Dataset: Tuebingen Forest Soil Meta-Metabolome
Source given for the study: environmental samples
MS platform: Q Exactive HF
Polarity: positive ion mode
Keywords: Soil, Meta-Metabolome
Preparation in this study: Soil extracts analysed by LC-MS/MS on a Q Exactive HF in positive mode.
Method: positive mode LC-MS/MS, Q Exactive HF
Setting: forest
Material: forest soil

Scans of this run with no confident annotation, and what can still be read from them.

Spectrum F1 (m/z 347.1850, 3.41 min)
[74.0970, 100],[347.1847, 22] [C20H27O5+ precursor],[277.1437, 19] [C16H21O4+ loss of C4H6O],[107.0859, 19] [C8H11+],[151.0388, 18] [C8H7O3+ loss of C12H20O2]
[331.1912, 17],[95.0860, 16] [C7H11+],[119.0857, 14] [C9H11+],[159.1170, 14],[233.0444, 14] [C12H9O5+ loss of C8H18]
[147.0804, 14],[121.1010, 14],[81.0705, 14] [C6H9+],[135.0803, 13] [C9H11O+],[285.1845, 13] [C19H25O2+ loss of CH2O3]
[243.1736, 13],[123.0806, 13] [C8H11O+],[149.0966, 13],[225.1635, 12] [C17H21+ loss of C3H6O5],[197.1328, 12] [C15H17+ loss of C5H10O5]
[243.1378, 12] [C16H19O2+ loss of C4H8O3],[57.0706, 12] [C4H9+],[171.1167, 12],[331.1522, 11],[105.0702, 11] [C8H9+]
[145.1010, 11],[163.0750, 10] [C10H11O2+ loss of C10H16O3],[199.1121, 10] [C14H15O+ loss of C6H12O4]
Annotation?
Composition C20H27O5+; not identified further. (p = 1.00)

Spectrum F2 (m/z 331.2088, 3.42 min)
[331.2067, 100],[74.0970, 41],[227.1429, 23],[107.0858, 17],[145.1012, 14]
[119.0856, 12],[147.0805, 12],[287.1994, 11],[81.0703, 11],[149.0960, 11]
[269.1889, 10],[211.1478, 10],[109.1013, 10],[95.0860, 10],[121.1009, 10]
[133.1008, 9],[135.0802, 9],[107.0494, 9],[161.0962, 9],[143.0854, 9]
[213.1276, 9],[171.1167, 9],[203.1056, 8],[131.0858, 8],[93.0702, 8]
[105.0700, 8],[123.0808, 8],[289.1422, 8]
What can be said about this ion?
Small ions: 143.0854 C11H11+, 135.0802 C9H11O+, 123.0808 C8H11O+, 119.0856 C9H11+, 109.1013 C8H13+, 107.0858 C8H11+, 107.0494 C7H7O+, 105.0700 C8H9+, 95.0860 C7H11+, 93.0702 C7H9+, 81.0703 C6H9+, 74.0970 C4H12N+.

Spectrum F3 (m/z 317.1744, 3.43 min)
[257.1528, 100],[300.1962, 96],[74.0969, 70],[317.1738, 50] [C19H25O4+ precursor],[149.0959, 44]
[107.0857, 41] [C8H11+],[271.1685, 37],[199.1111, 37] [C14H15O+ loss of C5H10O3],[145.1011, 37],[147.0803, 37]
[169.1009, 36] [C13H13+ loss of C6H12O4],[119.0860, 35] [C9H11+ loss of C10H14O4],[175.1119, 35] [C12H15O+ loss of C7H10O3],[187.1112, 35] [C13H15O+ loss of C6H10O3],[105.0700, 34] [C8H9+]
[95.0859, 34] [C7H11+],[163.0754, 34] [C10H11O2+ loss of C9H14O2],[171.1170, 33],[229.1231, 33] [C15H17O2+ loss of C4H8O2],[161.0961, 33] [C11H13O+ loss of C8H12O3]
[197.1315, 32],[133.1011, 32],[211.1479, 31] [C16H19+ loss of C3H6O4],[157.1015, 31],[93.0702, 29] [C7H9+]
[213.1272, 29] [C15H17O+ loss of C4H8O3],[173.0969, 29] [C12H13O+ loss of C7H12O3],[299.1641, 29] [C19H23O3+ loss of H2O]
What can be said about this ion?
Ion C19H25O4+, likely [M+H]+ of C19H24O4; structure open. (p = 0.81)

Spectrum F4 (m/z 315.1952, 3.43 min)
[74.0970, 100],[269.1888, 95],[315.1947, 87] [C20H27O3+ precursor],[147.0804, 83],[163.1117, 66] [C11H15O+ loss of C9H12O2]
[187.1116, 66] [C13H15O+ loss of C7H12O2],[257.1528, 60],[161.0960, 43] [C11H13O+ loss of C9H14O2],[85.0653, 40] [C5H9O+],[300.1958, 39]
[107.0858, 34] [C8H11+],[133.1011, 31],[95.0861, 30] [C7H11+],[105.0703, 29] [C8H9+],[109.1012, 27] [C8H13+]
[173.0962, 27] [C12H13O+ loss of C8H14O2],[197.1327, 27] [C15H17+ loss of C5H10O3],[199.1122, 26] [C14H15O+ loss of C6H12O2],[149.0961, 26],[251.1791, 24] [C19H23+ loss of CH2O2 + H2O]
[93.0704, 24] [C7H9+],[81.0704, 24] [C6H9+],[119.0857, 24] [C9H11+ loss of C11H16O3],[131.0854, 24],[271.1680, 24]
[211.1121, 24] [C15H15O+ loss of C5H12O2],[169.1009, 23] [C13H13+ loss of C7H14O3],[299.1626, 23]
Best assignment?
Composition C20H27O3+; not identified further. (p = 0.99).
Structure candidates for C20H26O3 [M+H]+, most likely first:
  CC(C)c1ccc2c(c1)C(=O)CC1C(C)(C(=O)O)CCCC21C: 0.04
  12-Oxograndiflorenic acid, C=C1CC23CCC4C(C)(C(=O)O)CCCC4(C)C2=CC(=O)C1C3: 0.04
  C=C(CO)c1ccc2c(c1)CCC1C(C)(C(=O)O)CCCC21C: 0.04
  none of these: 0.88

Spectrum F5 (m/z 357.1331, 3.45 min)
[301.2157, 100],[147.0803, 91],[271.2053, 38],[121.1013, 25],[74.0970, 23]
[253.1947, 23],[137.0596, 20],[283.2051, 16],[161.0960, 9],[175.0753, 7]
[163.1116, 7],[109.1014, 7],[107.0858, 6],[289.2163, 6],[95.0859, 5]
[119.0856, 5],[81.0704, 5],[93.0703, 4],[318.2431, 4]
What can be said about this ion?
Best ion formula, uncertain: C20H21O6+. Some main peaks are unassigned, so the spectrum may be mixed.

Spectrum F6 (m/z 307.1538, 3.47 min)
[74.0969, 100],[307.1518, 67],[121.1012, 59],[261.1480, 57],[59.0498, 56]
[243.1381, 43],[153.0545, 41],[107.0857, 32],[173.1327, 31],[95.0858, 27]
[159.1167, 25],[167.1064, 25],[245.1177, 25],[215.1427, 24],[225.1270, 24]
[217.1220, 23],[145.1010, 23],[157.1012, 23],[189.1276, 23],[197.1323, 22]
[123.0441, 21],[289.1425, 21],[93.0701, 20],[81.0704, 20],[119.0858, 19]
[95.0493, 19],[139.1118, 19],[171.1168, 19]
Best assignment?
Losses from the precursor: CH2O2 to 261.1480, CH2O2 + H2O to 243.1381. Small ions: 153.0545 C8H9O3+, 139.1118 C9H15O+, 123.0441 C7H7O2+, 119.0858 C9H11+, 107.0857 C8H11+, 95.0858 C7H11+, 95.0493 C6H7O+, 93.0701 C7H9+, 81.0704 C6H9+, 74.0969 C4H12N+.

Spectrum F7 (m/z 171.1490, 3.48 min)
[72.0450, 100] [C3H6NO+ loss of C6H13N],[89.0714, 95] [C3H9N2O+ loss of C6H10],[55.0549, 94] [C4H7+ loss of C5H12N2O],[171.1491, 87] [C9H19N2O+ precursor],[57.0341, 79] [C3H5O+ loss of C6H14N2]
[83.0860, 65] [C6H11+ loss of C3H8N2O],[148.9769, 49],[97.1015, 46] [C7H13+ loss of C2H6N2O],[146.0810, 41],[145.1007, 28]
[149.9401, 28],[131.0856, 24],[130.9664, 22],[132.0804, 20],[143.0856, 19]
[150.0143, 17],[107.0860, 17] [C8H11+ loss of CH8N2O],[89.9402, 17],[81.0705, 16] [C6H9+ loss of C3H10N2O],[156.0928, 15]
[131.9296, 15],[125.0960, 14] [C8H13O+ loss of CH6N2],[90.9035, 14],[69.0705, 14] [C5H9+ loss of C4H10N2O],[107.9505, 13]
[79.0548, 12] [C6H7+ loss of C3H12N2O],[67.0548, 12] [C5H7+ loss of C4H12N2O],[145.0651, 12]
Identity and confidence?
Ion C9H19N2O+, likely [M+H]+ of C9H18N2O; structure open. (p = 0.84)

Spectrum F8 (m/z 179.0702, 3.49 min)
[147.0440, 100] [C9H7O2+ loss of CH4O],[121.1013, 34],[119.0493, 30] [C8H7O+ loss of C2H4O2],[179.0707, 23] [C10H11O3+ precursor],[161.0597, 23] [C10H9O2+ loss of H2O]
[55.0185, 18] [C3H3O+ loss of C7H8O2],[105.0701, 17] [C8H9+ loss of C2H2O3],[133.1011, 16],[91.0548, 15] [C7H7+ loss of C3H4O3],[119.0855, 14]
[107.0859, 12] [C8H11+ loss of C2O3],[93.0703, 12] [C7H9+ loss of C3H2O3],[83.0859, 12],[139.9822, 11],[163.1114, 11]
[81.0704, 11] [C6H9+ loss of C4H2O3],[123.0808, 10] [C8H11O+ loss of C2O2],[135.0803, 10] [C9H11O+ loss of CO2],[148.0473, 10],[135.1169, 9]
[109.0649, 9] [C7H9O+ loss of C3H2O2],[100.1123, 9],[121.0649, 9] [C8H9O+ loss of C2H2O2],[133.0650, 8] [C9H9O+ loss of CH2O2],[161.0960, 8]
[95.0493, 7] [C6H7O+ loss of C4H4O2],[95.0858, 7] [C7H11+ loss of C3O3],[137.0598, 7] [C8H9O2+ loss of C2H2O]
What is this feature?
Likely Coniferyl aldehyde, COc1cc(C=CC=O)ccc1O or a close isomer (C10H10O3, [M+H]+). (p = 0.80).
Structure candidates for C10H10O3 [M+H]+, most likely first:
  Coniferyl aldehyde, COc1cc(C=CC=O)ccc1O: 0.44
  Methyl 4-hydroxycinnamate, COC(=O)C=Cc1ccc(O)cc1: 0.20
  3-(3-hydroxy-4-methoxyphenyl)prop-2-enal, COc1ccc(C=CC=O)cc1O: 0.03
  none of these: 0.33

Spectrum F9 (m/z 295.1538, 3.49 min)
[74.0970, 100],[249.1481, 96] [C15H21O3+ loss of CH2O2],[121.1013, 76],[159.1168, 63],[107.0857, 54] [C8H11+ loss of C8H12O5]
[231.1378, 53] [C15H19O2+ loss of CH2O2 + H2O],[233.1166, 52] [C14H17O3+ loss of C2H6O2],[141.0547, 47] [C7H9O3+ loss of C9H14O2],[81.0705, 46] [C6H9+],[119.0854, 45] [C9H11+ loss of C7H12O5]
[145.1013, 45],[205.1226, 41] [C13H17O2+ loss of C3H6O3],[295.1528, 40] [C16H23O5+ precursor],[95.0861, 38] [C7H11+],[157.1011, 37]
[251.1787, 36],[105.0701, 35] [C8H9+ loss of C8H14O5],[203.1433, 35] [C14H19O+ loss of C2H4O4],[187.1121, 33] [C13H15O+ loss of C3H8O4],[173.0963, 33] [C12H13O+ loss of C4H10O4]
[133.1014, 33],[161.1326, 33] [C12H17+ loss of C4H6O5],[93.0701, 32] [C7H9+],[123.0806, 32] [C8H11O+ loss of C8H12O4],[131.0856, 32]
[109.1013, 32] [C8H13+ loss of C8H10O5],[195.1174, 31] [C15H15+ loss of CH8O5],[163.1116, 31] [C11H15O+ loss of C5H8O4]
What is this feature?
Ion C16H23O5+, likely [M+H]+ of C16H22O5; structure open. (p = 0.89).
Structure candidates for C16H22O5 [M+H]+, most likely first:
  Oidiolactone e, CC1(C(=O)O)CCCC2(C)C3CC(=O)OCC3(O)C=CC12: 0.10
  none of these: 0.90

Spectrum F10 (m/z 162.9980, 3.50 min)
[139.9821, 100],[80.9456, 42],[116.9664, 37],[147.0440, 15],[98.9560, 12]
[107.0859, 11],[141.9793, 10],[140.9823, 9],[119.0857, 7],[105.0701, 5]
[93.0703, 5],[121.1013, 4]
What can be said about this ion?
Likely inorganic or metal-containing ion. (p = 0.80)

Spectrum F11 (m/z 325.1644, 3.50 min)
[74.0970, 100],[121.1013, 43],[261.1483, 35] [C16H21O3+ loss of CH2O2 + H2O],[153.0547, 30] [C8H9O3+ loss of C9H16O3],[173.1323, 27]
[279.1590, 18] [C16H23O4+ loss of CH2O2],[167.1065, 17] [C10H15O2+ loss of C7H10O4],[139.1119, 17] [C9H15O+ loss of C8H10O5],[171.0650, 14] [C8H11O4+ loss of C9H14O2],[137.0597, 13] [C8H9O2+ loss of C9H16O4]
[107.0859, 12] [C8H11+],[141.0546, 12] [C7H9O3+ loss of C10H16O3],[243.1378, 12] [C16H19O2+ loss of CH6O4],[215.1421, 11],[159.1164, 11]
[107.0495, 11] [C7H7O+],[57.0706, 10] [C4H9+],[95.0858, 10] [C7H11+],[81.0702, 10] [C6H9+],[197.1319, 9] [C15H17+ loss of C2H8O6]
[325.1630, 9] [C17H25O6+ precursor],[151.0386, 9] [C8H7O3+ loss of C9H18O3],[95.0497, 8] [C6H7O+],[119.0857, 8] [C9H11+],[93.0703, 8] [C7H9+]
[105.0701, 7] [C8H9+],[133.1007, 7],[262.1520, 7]
Identity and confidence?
Ion C17H25O6+, likely [M+H]+ of C17H24O6; structure open. (p = 0.78)

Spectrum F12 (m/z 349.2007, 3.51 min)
[74.0970, 100],[285.1845, 50] [C19H25O2+ loss of CH2O2 + H2O],[331.1905, 48] [C20H27O4+ loss of H2O],[303.1953, 46] [C19H27O3+ loss of CH2O2],[313.1796, 41] [C20H25O3+ loss of 2 H2O]
[267.1733, 33],[243.1735, 33],[229.1226, 29] [C15H17O2+ loss of C5H12O3],[227.1429, 27] [C16H19O+ loss of C4H10O4],[107.0859, 26] [C8H11+]
[201.1273, 26] [C14H17O+ loss of C6H12O4],[95.0859, 25] [C7H11+],[349.2001, 25] [C20H29O5+ precursor],[243.1372, 22] [C16H19O2+ loss of C4H10O3],[121.1013, 22]
[145.1013, 20],[159.1170, 20],[187.1118, 20] [C13H15O+ loss of C7H14O4],[163.0753, 20] [C10H11O2+ loss of C10H18O3],[215.1426, 19] [C15H19O+ loss of C5H10O4]
[197.1324, 19] [C15H17+ loss of C5H12O5],[105.0703, 18] [C8H9+],[135.0805, 18] [C9H11O+],[93.0704, 17] [C7H9+],[175.1121, 17] [C12H15O+ loss of C8H14O4]
[257.1886, 17],[149.0958, 17],[81.0705, 17] [C6H9+]
Best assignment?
Ion C20H29O5+, likely [M+H]+ of C20H28O5; structure open. (p = 0.92)

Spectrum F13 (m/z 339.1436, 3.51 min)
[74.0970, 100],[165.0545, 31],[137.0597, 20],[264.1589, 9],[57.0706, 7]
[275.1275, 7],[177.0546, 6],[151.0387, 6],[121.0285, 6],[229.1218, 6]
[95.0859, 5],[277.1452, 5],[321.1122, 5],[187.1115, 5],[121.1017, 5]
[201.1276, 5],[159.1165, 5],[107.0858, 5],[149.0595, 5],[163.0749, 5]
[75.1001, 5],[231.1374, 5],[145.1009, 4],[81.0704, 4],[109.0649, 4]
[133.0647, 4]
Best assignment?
Ion C17H23O7+, likely [M+H]+ of C17H22O7; structure open. Some main peaks are unassigned, so the spectrum may be mixed.

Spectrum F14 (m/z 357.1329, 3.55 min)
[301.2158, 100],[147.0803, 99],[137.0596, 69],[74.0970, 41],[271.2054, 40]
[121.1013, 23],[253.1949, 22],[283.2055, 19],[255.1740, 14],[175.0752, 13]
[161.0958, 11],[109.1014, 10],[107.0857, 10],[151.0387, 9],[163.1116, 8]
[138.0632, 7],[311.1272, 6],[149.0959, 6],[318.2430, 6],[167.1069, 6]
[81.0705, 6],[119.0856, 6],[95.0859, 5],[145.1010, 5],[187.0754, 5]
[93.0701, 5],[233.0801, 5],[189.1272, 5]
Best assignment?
Best ion formula, uncertain: C20H21O6+. Some main peaks are unassigned, so the spectrum may be mixed.

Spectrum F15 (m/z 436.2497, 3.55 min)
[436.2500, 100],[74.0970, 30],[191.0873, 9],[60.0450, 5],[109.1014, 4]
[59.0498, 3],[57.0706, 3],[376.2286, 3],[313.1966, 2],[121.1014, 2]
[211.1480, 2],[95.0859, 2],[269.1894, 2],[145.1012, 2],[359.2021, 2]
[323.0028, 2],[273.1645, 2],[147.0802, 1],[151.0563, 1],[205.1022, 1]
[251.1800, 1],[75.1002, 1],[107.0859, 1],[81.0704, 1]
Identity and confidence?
Small ions: 109.1014 C8H13+, 95.0859 C7H11+, 74.0970 C4H12N+.

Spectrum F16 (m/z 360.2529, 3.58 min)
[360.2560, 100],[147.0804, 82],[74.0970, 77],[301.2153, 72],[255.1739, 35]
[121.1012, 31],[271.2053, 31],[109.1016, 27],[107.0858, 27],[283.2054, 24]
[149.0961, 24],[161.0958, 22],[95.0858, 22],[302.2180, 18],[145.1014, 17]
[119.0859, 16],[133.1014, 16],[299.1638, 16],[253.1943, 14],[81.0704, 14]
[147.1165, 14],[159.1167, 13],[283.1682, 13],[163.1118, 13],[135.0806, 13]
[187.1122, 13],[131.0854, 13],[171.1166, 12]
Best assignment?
Small ions: 163.1118 C11H15O+, 161.0958 C11H13O+, 135.0806 C9H11O+, 119.0859 C9H11+, 109.1016 C8H13+, 107.0858 C8H11+, 95.0858 C7H11+.

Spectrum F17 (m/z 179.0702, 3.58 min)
[147.0439, 100] [C9H7O2+ loss of CH4O],[119.0493, 19] [C8H7O+ loss of C2H4O2],[148.0472, 11],[179.0704, 6] [C10H11O3+ precursor],[121.1013, 6]
[161.0595, 5] [C10H9O2+ loss of H2O],[91.0547, 5] [C7H7+ loss of C3H4O3]
Which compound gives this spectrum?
Likely Methyl 4-hydroxycinnamate, COC(=O)C=Cc1ccc(O)cc1 or a close isomer (C10H10O3, [M+H]+). (p = 0.72).
Structure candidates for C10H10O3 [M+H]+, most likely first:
  Methyl 4-hydroxycinnamate, COC(=O)C=Cc1ccc(O)cc1: 0.32
  methyl (2E)-3-(3-hydroxyphenyl)acrylate, COC(=O)C=Cc1cccc(O)c1: 0.04
  none of these: 0.64

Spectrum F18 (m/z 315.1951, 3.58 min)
[163.1117, 100] [C11H15O+ loss of C9H12O2],[262.0820, 99],[147.0804, 83],[187.1118, 73] [C13H15O+ loss of C7H12O2],[269.1891, 55]
[74.0970, 50],[185.0708, 49],[186.0788, 43],[133.1012, 40],[315.1951, 39] [C20H27O3+ precursor]
[149.0961, 34],[245.0781, 31],[199.1119, 30] [C14H15O+ loss of C6H12O2],[218.0918, 27],[107.0858, 24] [C8H11+]
[109.1016, 22] [C8H13+],[161.0966, 21] [C11H13O+ loss of C9H14O2],[271.1693, 21] [C18H23O2+ loss of C2H4O],[211.1484, 19] [C16H19+ loss of C4H8O3],[213.1272, 19] [C15H17O+ loss of C5H10O2]
[209.1330, 18] [C16H17+ loss of C4H10O3],[227.1427, 18] [C16H19O+ loss of C4H8O2],[131.0857, 18],[95.0860, 18] [C7H11+],[121.1014, 17]
[175.1115, 17] [C12H15O+ loss of C8H12O2],[197.1323, 16] [C15H17+ loss of C5H10O3],[81.0705, 16] [C6H9+]
Identity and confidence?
Best ion formula, uncertain: C20H27O3+. (p = 0.65)

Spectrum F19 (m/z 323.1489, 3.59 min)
[74.0970, 100],[231.1376, 48] [C15H19O2+ loss of C2H4O4],[323.1474, 31] [C17H23O6+ precursor],[185.1325, 28] [C14H17+ loss of C3H6O6],[217.1225, 28] [C14H17O2+ loss of C3H6O4]
[213.1269, 27] [C15H17O+ loss of C2H6O5],[171.1167, 25],[261.1479, 22] [C16H21O3+ loss of CH2O3],[259.1325, 22] [C16H19O3+ loss of CH2O2 + H2O],[107.0858, 18] [C8H11+]
[121.1011, 18],[109.0650, 17] [C7H9O+],[95.0859, 17] [C7H11+],[137.0593, 16] [C8H9O2+ loss of C9H14O4],[203.1427, 16] [C14H19O+ loss of C3H4O5]
[215.1426, 16] [C15H19O+ loss of C2H4O5],[119.0855, 16] [C9H11+],[277.1429, 16] [C16H21O4+ loss of CH2O2],[157.1015, 15],[145.1011, 15]
[105.0700, 14] [C8H9+],[305.1369, 14],[81.0705, 14] [C6H9+],[215.1063, 13] [C14H15O2+ loss of C3H8O4],[123.0807, 13] [C8H11O+]
[159.1165, 12],[93.0705, 12] [C7H9+],[133.1012, 12]
What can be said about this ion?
Ion C17H23O6+, likely [M+H]+ of C17H22O6; structure open. (p = 0.86).
Structure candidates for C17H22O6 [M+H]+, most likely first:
  CC(C)(C)C12CC3OC(=O)C4(CCCC34C13COC(=O)C3O)O2: 0.07
  CC1CCC23C4C(=O)OC2(OC2OC(=O)C4C2(C)C3(C)C)C1O: 0.03
  none of these: 0.90
